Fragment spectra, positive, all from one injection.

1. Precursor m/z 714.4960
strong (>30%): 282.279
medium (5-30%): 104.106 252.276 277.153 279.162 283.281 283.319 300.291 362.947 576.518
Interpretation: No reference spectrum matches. No confident formula. By mass alone: 104.106 C5H14NO+. tR 6.5 min.

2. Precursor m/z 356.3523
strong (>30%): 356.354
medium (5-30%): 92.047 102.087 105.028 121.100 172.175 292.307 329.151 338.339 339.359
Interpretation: Ion formula probably C22H46NO2+. tR 7.1 min.

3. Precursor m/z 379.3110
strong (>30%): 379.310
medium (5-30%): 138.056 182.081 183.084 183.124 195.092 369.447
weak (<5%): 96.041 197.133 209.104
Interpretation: Ion formula probably C24H40N2Na+. This scan alone may not settle the call. tR 7.9 min.

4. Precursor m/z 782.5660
strong (>30%): 184.072
medium (5-30%): 86.091 146.980 185.075 577.518 [C37H69O4+] 599.495 723.482 724.501 780.548 782.565 [C44H81NO8P+ (precursor)]
Interpretation: Ion C44H81NO8P+, likely [M+H]+ of C44H80NO8P; structure open. Likely class: Glycerophospholipids. Estimated probability 0.73. tR 8.0 min.

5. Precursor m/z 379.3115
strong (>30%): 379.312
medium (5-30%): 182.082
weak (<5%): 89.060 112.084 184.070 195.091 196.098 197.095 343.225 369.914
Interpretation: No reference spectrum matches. No confident formula. By mass alone: 89.060 C4H9O2+. tR 8.0 min.

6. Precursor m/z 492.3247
strong (>30%): 251.045 [C12H12O4P+] 307.108 [C16H20O4P+] 363.172 [C20H28O4P+] 364.177
medium (5-30%): 184.072 251.994 308.114 326.300 419.231 [C24H36O4P+] 490.390
Interpretation: Ion formula probably C28H47NO4P+. This ion alone may not settle the call. Estimated probability 0.71. tR 8.3 min.

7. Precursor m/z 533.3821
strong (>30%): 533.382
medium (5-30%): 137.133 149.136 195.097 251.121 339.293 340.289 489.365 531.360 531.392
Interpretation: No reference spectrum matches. No confident formula. By mass alone: 137.133 C10H17+. tR 9.7 min.

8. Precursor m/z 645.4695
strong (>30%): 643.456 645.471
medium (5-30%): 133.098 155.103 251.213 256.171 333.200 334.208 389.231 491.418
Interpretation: Ion formula probably C37H66NaO7+. tR 10.2 min.

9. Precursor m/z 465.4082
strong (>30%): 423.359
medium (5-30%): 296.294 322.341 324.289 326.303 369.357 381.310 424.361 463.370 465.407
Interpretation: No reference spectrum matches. No confident formula. Losses from the precursor: C3H6 to 423.359. tR 10.3 min.

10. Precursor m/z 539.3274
strong (>30%): 497.281 [C28H43NaO4P+]
medium (5-30%): 282.281 300.305 441.216 [C24H35NaO4P+] 442.223 498.283 499.276 500.283 501.287 539.323 [C31H49NaO4P+ (precursor)]
Interpretation: Ion formula probably C31H49NaO4P+. This ion alone may not settle the call. Estimated probability 0.68. tR 10.4 min.

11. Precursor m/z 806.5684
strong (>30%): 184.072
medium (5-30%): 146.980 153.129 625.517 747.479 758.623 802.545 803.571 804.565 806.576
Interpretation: Ion C46H81NO8P+, likely [M+H]+ of C46H80NO8P; structure open. Estimated probability 0.75. tR 10.6 min.

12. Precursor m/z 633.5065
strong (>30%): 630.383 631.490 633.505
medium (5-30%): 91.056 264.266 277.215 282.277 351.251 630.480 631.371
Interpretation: Ion formula probably C34H69N2O8+. This scan alone may not settle the call. tR 11.5 min.

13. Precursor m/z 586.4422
strong (>30%): 418.251 [C24H37NO3P+] 474.315 [C28H45NO3P+] 475.320 530.379
medium (5-30%): 362.191 419.260 476.312 531.385 532.383 586.443 [C36H61NO3P+ (precursor)]
Interpretation: Ion formula probably C36H61NO3P+. This scan alone may not settle the call. Estimated probability 0.73. tR 11.8 min.

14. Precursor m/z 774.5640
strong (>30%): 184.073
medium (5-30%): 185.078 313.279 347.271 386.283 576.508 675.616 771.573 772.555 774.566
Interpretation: Ion formula probably C42H81NO9P+. Estimated probability 0.74. tR 11.9 min.

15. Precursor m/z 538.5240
strong (>30%): 264.269 [C18H34N+] 265.273 282.280 [C18H36NO+]
medium (5-30%): 80.065 177.068 226.959 233.038 251.812 252.274 283.283
Interpretation: Likely the lipid Cer 34:1;O2 (C34H67NO3, [M+H]+). This scan alone may not settle the call. Estimated probability 0.73. tR 12.5 min.

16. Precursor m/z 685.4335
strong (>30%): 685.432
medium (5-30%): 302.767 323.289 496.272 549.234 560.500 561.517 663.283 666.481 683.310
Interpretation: Composition C42H63NaO4P+; not identified further. This ion alone may not settle the call. tR 12.8 min.

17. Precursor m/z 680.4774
strong (>30%): 495.265 [C30H40O4P+] 496.266 551.327 [C34H48O4P+] 607.391 [C38H56O4P+] 608.393
medium (5-30%): 293.183 552.334 609.393 663.453 [C42H64O4P+] 664.449 [C41H63NO4P+]
Interpretation: Ion formula probably C42H67NO4P+. This scan alone may not settle the call. Estimated probability 0.84. tR 12.8 min.

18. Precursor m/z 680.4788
strong (>30%): 495.265 [C30H40O4P+] 551.329 [C34H48O4P+] 552.333 607.390 [C38H56O4P+] 608.395 663.452 [C42H64O4P+] 664.454
medium (5-30%): 439.200 [C26H32O4P+] 496.268 609.397
Interpretation: Likely Tris(2,4-di-tert-butylphenyl)phosphate, CC(C)(C)c1ccc(OP(=O)(Oc2ccc(C(C)(C)C)cc2C(C)(C)C)Oc2ccc(C(C)(C)C)cc2C(C)(C)C)c(C(C)(C)C)c1 (C42H63O4P, [M+NH4]+). Estimated probability 0.82. tR 12.9 min.
Ranked candidates for C42H63O4P [M+NH4]+: Tris(2,4-di-tert-butylphenyl)phosphate, CC(C)(C)c1ccc(OP(=O)(Oc2ccc(C(C)(C)C)cc2C(C)(C)C)Oc2ccc(C(C)(C)C)cc2C(C)(C)C)c(C(C)(C)C)c1 (0.82); not listed (0.18)

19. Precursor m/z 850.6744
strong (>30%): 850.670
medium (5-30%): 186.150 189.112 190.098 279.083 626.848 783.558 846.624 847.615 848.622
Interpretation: Composition C48H93NNaO9+; not identified further. This ion alone may not settle the call. tR 12.9 min.

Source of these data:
Species named by the depositors: Homo sapiens
Acquired on: maXis
Preparation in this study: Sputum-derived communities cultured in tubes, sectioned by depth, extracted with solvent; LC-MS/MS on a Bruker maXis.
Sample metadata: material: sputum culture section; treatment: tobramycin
Title: 3D WinCF Tubes
Accession: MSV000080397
